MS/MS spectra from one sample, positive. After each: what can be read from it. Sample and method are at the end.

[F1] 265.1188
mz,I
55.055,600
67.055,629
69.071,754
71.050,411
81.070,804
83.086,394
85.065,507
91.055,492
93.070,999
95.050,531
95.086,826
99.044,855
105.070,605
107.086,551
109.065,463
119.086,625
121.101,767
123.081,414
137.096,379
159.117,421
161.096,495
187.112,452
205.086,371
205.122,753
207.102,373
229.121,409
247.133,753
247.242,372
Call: [M+H]+ of C13H16N2O4, probably Phenylacetylglutamine, NC(=O)CCC(NC(=O)Cc1ccccc1)C(=O)O. Class: Carboxylic acids and derivatives. A better scan would help confirm this. Confidence 0.75. RT = 8.5 min.
Structure candidates for C13H16N2O4 [M+H]+, most likely first: Phenylacetylglutamine, NC(=O)CCC(NC(=O)Cc1ccccc1)C(=O)O (0.75); none of these (0.25)
Fragment ions: m/z 55.055 C4H7+; m/z 67.055 C5H7+; m/z 69.071 C5H9+; m/z 71.050 C4H7O+; m/z 81.070 C6H9+; m/z 83.086 C6H11+; m/z 85.065 C5H9O+; m/z 91.055 C7H7+ benzyl/tropylium; m/z 93.070 C7H9+; m/z 95.050 C6H7O+; m/z 95.086 C7H11+; m/z 99.044 C5H7O2+; m/z 105.070 C8H9+; m/z 107.086 C8H11+; m/z 109.065 C7H9O+; m/z 119.086 C9H11+; m/z 121.101 C9H13+; m/z 123.081 C8H11O+; m/z 137.096 C9H13O+; m/z 159.117 C12H15+; m/z 161.096 C11H13O+; m/z 205.086 C12H13O3+; m/z 207.102 C12H15O3+

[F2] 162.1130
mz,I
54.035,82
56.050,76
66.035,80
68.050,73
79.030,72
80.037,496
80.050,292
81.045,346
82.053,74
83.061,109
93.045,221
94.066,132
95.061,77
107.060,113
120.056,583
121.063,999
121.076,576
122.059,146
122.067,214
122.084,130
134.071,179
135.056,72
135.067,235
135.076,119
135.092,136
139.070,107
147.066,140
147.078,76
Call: The ion is C7H16NO3+. A better scan would help confirm this. Much of the strong signal is not assigned to this ion. RT = 9.7 min

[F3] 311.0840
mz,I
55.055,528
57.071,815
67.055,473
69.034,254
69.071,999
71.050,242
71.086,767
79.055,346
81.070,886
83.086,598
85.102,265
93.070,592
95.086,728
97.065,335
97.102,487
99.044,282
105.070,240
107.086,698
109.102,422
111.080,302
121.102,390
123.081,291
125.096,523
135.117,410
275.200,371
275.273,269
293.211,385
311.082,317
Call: Formula candidates: C19H16ClO2+ (92% of fragment height); C18H16O3P+ (92% of fragment height). Small ions: 109.102 C8H13+, 107.086 C8H11+, 105.070 C8H9+, 97.102 C7H13+, 95.086 C7H11+, 93.070 C7H9+, 85.102 C6H13+, 83.086 C6H11+, 81.070 C6H9+, 79.055 C6H7+, 71.086 C5H11+, 71.050 C4H7O+, 69.071 C5H9+, 69.034 C4H5O+, 67.055 C5H7+, 57.071 C4H9+, 55.055 C4H7+. RT = 7.7 min

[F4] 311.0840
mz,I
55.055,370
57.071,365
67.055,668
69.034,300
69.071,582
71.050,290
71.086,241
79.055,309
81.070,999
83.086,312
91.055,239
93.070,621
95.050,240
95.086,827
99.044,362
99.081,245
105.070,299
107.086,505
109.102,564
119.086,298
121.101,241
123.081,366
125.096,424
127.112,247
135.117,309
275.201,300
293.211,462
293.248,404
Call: Formula candidates: C19H16ClO2+ (86% of fragment height); C18H16O3P+ (86% of fragment height). Small ions: 119.086 C9H11+, 109.102 C8H13+, 107.086 C8H11+, 105.070 C8H9+, 95.086 C7H11+, 95.050 C6H7O+, 93.070 C7H9+, 91.055 C7H7+, 83.086 C6H11+, 81.070 C6H9+, 79.055 C6H7+, 71.086 C5H11+, 71.050 C4H7O+, 69.071 C5H9+, 69.034 C4H5O+, 67.055 C5H7+, 57.071 C4H9+, 55.055 C4H7+. Commonly read as 91.055 (benzyl or tropylium), though other structures fit. RT = 7.2 min

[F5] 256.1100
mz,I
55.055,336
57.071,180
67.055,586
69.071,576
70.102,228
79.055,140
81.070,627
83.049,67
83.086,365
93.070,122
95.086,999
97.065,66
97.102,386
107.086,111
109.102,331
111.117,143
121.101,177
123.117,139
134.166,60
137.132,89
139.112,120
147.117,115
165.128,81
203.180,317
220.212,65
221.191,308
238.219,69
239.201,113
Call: Ion formula probably C13H19ClNO2+. This spectrum alone may not be enough to confirm it. Confidence 0.74. RT = 8.8 min.
Fragment ions: m/z 55.055 C4H7+; m/z 57.071 C4H9+; m/z 67.055 C5H7+; m/z 69.071 C5H9+; m/z 79.055 C6H7+; m/z 81.070 C6H9+; m/z 83.049 C5H7O+; m/z 83.086 C6H11+; m/z 93.070 C7H9+; m/z 95.086 C7H11+; m/z 97.065 C6H9O+; m/z 97.102 C7H13+; m/z 107.086 C8H11+; m/z 109.102 C8H13+; m/z 111.117 C8H15+; m/z 121.101 C9H13+; m/z 123.117 C9H15+; m/z 137.132 C10H17+; m/z 139.112 C9H15O+; m/z 147.117 C11H15+; m/z 165.128 C11H17O+

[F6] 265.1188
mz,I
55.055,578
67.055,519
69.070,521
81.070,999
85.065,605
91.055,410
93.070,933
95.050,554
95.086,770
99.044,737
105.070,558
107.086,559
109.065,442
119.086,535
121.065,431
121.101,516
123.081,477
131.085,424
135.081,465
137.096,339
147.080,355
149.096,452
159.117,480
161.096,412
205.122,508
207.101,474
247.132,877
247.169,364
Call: [M+H]+ of C13H16N2O4, probably Phenylacetylglutamine, NC(=O)CCC(NC(=O)Cc1ccccc1)C(=O)O. Class: Carboxylic acids and derivatives. A better scan would help confirm this. Confidence 0.75. RT = 8.0 min.
Structure candidates for C13H16N2O4 [M+H]+, most likely first: Phenylacetylglutamine, NC(=O)CCC(NC(=O)Cc1ccccc1)C(=O)O (0.75); 2-amino-5-oxo-5-[(2-phenylacetyl)amino]pentanoic acid, NC(CCC(=O)NC(=O)Cc1ccccc1)C(=O)O (0.03); none of these (0.22)
Fragment ions: m/z 55.055 C4H7+; m/z 67.055 C5H7+; m/z 69.070 C5H9+; m/z 81.070 C6H9+; m/z 85.065 C5H9O+; m/z 91.055 C7H7+ benzyl/tropylium; m/z 93.070 C7H9+; m/z 95.050 C6H7O+; m/z 95.086 C7H11+; m/z 99.044 C5H7O2+; m/z 105.070 C8H9+; m/z 107.086 C8H11+; m/z 109.065 C7H9O+; m/z 119.086 C9H11+; m/z 121.065 C8H9O+; m/z 121.101 C9H13+; m/z 123.081 C8H11O+; m/z 131.085 C10H11+; m/z 135.081 C9H11O+; m/z 137.096 C9H13O+; m/z 147.080 C10H11O+; m/z 149.096 C10H13O+; m/z 159.117 C12H15+; m/z 161.096 C11H13O+; m/z 207.101 C12H15O3+

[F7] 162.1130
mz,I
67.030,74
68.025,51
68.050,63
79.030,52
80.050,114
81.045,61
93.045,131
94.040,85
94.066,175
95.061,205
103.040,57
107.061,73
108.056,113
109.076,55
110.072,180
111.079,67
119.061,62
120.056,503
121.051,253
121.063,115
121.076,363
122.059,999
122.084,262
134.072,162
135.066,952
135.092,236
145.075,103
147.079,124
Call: The ion is C7H16NO3+. A better scan would help confirm this. RT = 12.0 min

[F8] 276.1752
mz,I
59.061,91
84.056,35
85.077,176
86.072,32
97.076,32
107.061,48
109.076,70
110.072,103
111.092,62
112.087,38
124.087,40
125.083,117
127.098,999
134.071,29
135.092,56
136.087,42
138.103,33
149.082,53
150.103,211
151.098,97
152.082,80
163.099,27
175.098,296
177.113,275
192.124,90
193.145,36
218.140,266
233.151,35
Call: The ion is C20H22N+. A better scan would help confirm this. Much of the strong signal is not assigned to this ion. RT = 10.9 min

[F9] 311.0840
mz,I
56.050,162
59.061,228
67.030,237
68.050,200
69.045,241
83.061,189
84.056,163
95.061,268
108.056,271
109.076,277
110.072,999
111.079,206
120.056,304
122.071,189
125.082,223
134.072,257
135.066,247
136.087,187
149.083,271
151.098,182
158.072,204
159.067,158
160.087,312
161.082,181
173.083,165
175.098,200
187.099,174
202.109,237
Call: Small ions: 109.076 C6H9N2+, 95.061 C5H7N2+, 83.061 C4H7N2+, 69.045 C3H5N2+, 68.050 C4H6N+, 67.030 C3H3N2+, 59.061 C2H7N2+, 56.050 C3H6N+. RT = 11.4 min

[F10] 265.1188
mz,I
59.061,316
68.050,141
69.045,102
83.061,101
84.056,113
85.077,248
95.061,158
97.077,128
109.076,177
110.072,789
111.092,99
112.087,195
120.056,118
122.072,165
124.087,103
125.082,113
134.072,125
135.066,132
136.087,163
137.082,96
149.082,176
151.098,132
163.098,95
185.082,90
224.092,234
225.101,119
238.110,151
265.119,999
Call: Ion formula probably C13H17N2O4+. A better scan would help confirm this. Confidence 0.85. RT = 12.0 min.
Fragment ions: m/z 59.061 C2H7N2+; m/z 68.050 C4H6N+; m/z 69.045 C3H5N2+; m/z 83.061 C4H7N2+; m/z 85.077 C4H9N2+; m/z 95.061 C5H7N2+; m/z 97.077 C5H9N2+; m/z 109.076 C6H9N2+; m/z 111.092 C6H11N2+; m/z 120.056 C8H8O+•; m/z 122.072 C8H10O+•; m/z 134.072 C9H10O+•; m/z 135.066 C5H11O4+; m/z 137.082 C5H13O4+; m/z 163.098 C10H13NO+•; m/z 185.082 C9H13O4+; m/z 224.092 C11H14NO4+; m/z 225.101 C11H15NO4+•; m/z 265.119 C13H17N2O4+ (precursor)

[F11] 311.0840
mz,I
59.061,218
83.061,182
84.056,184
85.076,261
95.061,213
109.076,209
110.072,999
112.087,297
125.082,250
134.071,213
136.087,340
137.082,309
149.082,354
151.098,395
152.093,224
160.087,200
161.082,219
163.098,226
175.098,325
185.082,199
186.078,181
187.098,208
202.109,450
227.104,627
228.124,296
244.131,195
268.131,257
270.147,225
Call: Small ions: 109.076 C6H9N2+, 95.061 C5H7N2+, 85.076 C4H9N2+, 83.061 C4H7N2+, 59.061 C2H7N2+. RT = 11.0 min

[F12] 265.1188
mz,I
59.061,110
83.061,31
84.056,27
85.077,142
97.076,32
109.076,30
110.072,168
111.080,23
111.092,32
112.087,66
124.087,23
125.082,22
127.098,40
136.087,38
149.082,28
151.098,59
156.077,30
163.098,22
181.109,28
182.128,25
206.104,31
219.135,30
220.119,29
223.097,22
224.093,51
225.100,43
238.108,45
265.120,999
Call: Ion formula probably C13H17N2O4+. A better scan would help confirm this. Confidence 0.77. RT = 11.2 min.
Fragment ions: m/z 59.061 C2H7N2+; m/z 83.061 C4H7N2+; m/z 85.077 C4H9N2+; m/z 97.076 C5H9N2+; m/z 109.076 C6H9N2+; m/z 111.080 C7H11O+; m/z 111.092 C6H11N2+; m/z 149.082 C6H13O4+; m/z 181.109 C10H15NO2+•; m/z 206.104 C11H14N2O2+•; m/z 220.119 C12H16N2O2+•; m/z 223.097 C12H15O4+; m/z 224.093 C11H14NO4+; m/z 225.100 C11H15NO4+•; m/z 238.108 C12H16NO4+; m/z 265.120 C13H17N2O4+ (precursor)

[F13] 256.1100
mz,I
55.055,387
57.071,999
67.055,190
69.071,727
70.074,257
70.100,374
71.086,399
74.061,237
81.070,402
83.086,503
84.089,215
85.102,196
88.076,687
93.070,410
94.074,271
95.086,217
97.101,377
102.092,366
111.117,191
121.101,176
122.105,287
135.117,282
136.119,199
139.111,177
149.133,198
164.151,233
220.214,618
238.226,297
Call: C13H19ClNO2+; most likely C13H18ClNO2 as [M+H]+. No structure assigned. A better scan would help confirm this. Confidence 0.71. RT = 7.8 min.
Fragment ions: m/z 55.055 C4H7+; m/z 57.071 C4H9+; m/z 67.055 C5H7+; m/z 69.071 C5H9+; m/z 71.086 C5H11+; m/z 74.061 C3H8NO+; m/z 81.070 C6H9+; m/z 83.086 C6H11+; m/z 85.102 C6H13+; m/z 88.076 C4H10NO+; m/z 93.070 C7H9+; m/z 95.086 C7H11+; m/z 97.101 C7H13+; m/z 102.092 C5H12NO+; m/z 111.117 C8H15+; m/z 121.101 C9H13+; m/z 135.117 C10H15+; m/z 139.111 C9H15O+; m/z 149.133 C11H17+

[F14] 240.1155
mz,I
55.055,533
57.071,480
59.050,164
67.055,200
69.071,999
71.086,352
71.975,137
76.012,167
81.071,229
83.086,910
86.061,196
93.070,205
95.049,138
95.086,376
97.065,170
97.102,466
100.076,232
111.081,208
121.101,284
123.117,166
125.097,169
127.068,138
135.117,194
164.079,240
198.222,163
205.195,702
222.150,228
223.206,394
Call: Ion formula probably C13H19ClNO+. Confidence 0.53. RT = 9.2 min.
Fragment ions: m/z 55.055 C4H7+; m/z 57.071 C4H9+; m/z 59.050 C3H7O+; m/z 67.055 C5H7+; m/z 69.071 C5H9+; m/z 71.086 C5H11+; m/z 81.071 C6H9+; m/z 83.086 C6H11+; m/z 86.061 C4H8NO+; m/z 93.070 C7H9+; m/z 95.049 C6H7O+; m/z 95.086 C7H11+; m/z 97.065 C6H9O+; m/z 97.102 C7H13+; m/z 100.076 C5H10NO+; m/z 111.081 C7H11O+; m/z 121.101 C9H13+; m/z 123.117 C9H15+; m/z 125.097 C8H13O+; m/z 135.117 C10H15+

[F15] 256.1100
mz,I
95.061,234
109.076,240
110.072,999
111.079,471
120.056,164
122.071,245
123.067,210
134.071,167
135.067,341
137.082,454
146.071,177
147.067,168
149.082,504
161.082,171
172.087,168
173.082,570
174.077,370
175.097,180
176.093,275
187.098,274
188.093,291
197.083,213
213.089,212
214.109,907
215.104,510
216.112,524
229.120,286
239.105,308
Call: Likely magnesium adduct ion: MgC18H16+. Confidence 0.51. RT = 11.0 min

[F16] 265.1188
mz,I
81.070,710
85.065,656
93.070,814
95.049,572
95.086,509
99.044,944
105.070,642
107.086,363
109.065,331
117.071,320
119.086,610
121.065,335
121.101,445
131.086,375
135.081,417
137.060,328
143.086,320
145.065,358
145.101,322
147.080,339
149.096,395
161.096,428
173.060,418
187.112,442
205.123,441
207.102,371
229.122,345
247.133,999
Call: The ion is C13H17N2O4+. A better scan would help confirm this. Confidence 0.93. RT = 9.1 min.
Fragment ions: m/z 81.070 C6H9+; m/z 85.065 C5H9O+; m/z 93.070 C7H9+; m/z 95.049 C6H7O+; m/z 95.086 C7H11+; m/z 99.044 C5H7O2+; m/z 105.070 C8H9+; m/z 107.086 C8H11+; m/z 109.065 C7H9O+; m/z 117.071 C9H9+; m/z 119.086 C9H11+; m/z 121.065 C8H9O+; m/z 121.101 C9H13+; m/z 131.086 C10H11+; m/z 135.081 C9H11O+; m/z 137.060 C8H9O2+; m/z 143.086 C11H11+; m/z 145.065 C10H9O+; m/z 145.101 C11H13+; m/z 147.080 C10H11O+; m/z 149.096 C10H13O+; m/z 161.096 C11H13O+; m/z 173.060 C11H9O2+; m/z 207.102 C12H15O3+

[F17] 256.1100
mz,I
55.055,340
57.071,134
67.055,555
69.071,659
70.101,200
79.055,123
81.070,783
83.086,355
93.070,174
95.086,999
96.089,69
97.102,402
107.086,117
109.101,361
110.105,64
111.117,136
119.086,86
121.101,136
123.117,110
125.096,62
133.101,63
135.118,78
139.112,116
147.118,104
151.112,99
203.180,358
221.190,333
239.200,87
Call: Ion formula probably C13H19ClNO2+. A better scan would help confirm this. Confidence 0.70. RT = 8.4 min.
Fragment ions: m/z 55.055 C4H7+; m/z 57.071 C4H9+; m/z 67.055 C5H7+; m/z 69.071 C5H9+; m/z 79.055 C6H7+; m/z 81.070 C6H9+; m/z 83.086 C6H11+; m/z 93.070 C7H9+; m/z 95.086 C7H11+; m/z 97.102 C7H13+; m/z 107.086 C8H11+; m/z 109.101 C8H13+; m/z 111.117 C8H15+; m/z 119.086 C9H11+; m/z 121.101 C9H13+; m/z 123.117 C9H15+; m/z 125.096 C8H13O+; m/z 133.101 C10H13+; m/z 135.118 C10H15+; m/z 139.112 C9H15O+; m/z 147.118 C11H15+; m/z 151.112 C10H15O+

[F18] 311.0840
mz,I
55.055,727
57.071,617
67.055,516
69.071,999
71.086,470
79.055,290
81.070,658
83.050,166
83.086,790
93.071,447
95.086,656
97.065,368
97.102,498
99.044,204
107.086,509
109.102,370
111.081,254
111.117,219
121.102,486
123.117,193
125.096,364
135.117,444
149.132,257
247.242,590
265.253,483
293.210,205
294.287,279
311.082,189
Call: Formula candidates: C19H16ClO2+ (86% of fragment height); C18H16O3P+ (86% of fragment height). Small ions: 109.102 C8H13+, 107.086 C8H11+, 97.102 C7H13+, 95.086 C7H11+, 93.071 C7H9+, 83.086 C6H11+, 83.050 C5H7O+, 81.070 C6H9+, 79.055 C6H7+, 71.086 C5H11+, 69.071 C5H9+, 67.055 C5H7+, 57.071 C4H9+, 55.055 C4H7+. RT = 8.6 min

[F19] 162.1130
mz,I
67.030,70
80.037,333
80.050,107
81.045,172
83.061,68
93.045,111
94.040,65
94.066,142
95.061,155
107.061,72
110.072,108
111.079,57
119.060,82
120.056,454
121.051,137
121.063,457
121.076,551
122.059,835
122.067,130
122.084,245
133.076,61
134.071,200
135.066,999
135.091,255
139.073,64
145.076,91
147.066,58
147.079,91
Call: Ion formula probably C7H16NO3+. This spectrum alone may not be enough to confirm it. RT = 10.7 min

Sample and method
Source given for the study: chemicals
Acquired on: Q Exactive Plus
Preparation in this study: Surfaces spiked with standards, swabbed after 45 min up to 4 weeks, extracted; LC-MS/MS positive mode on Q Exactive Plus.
Sample metadata: time: 45 min; setting: Metal surface; material: cyclobenzaprine; dose: 0.05 uM
Title: Swabbing Project Massive Documents data
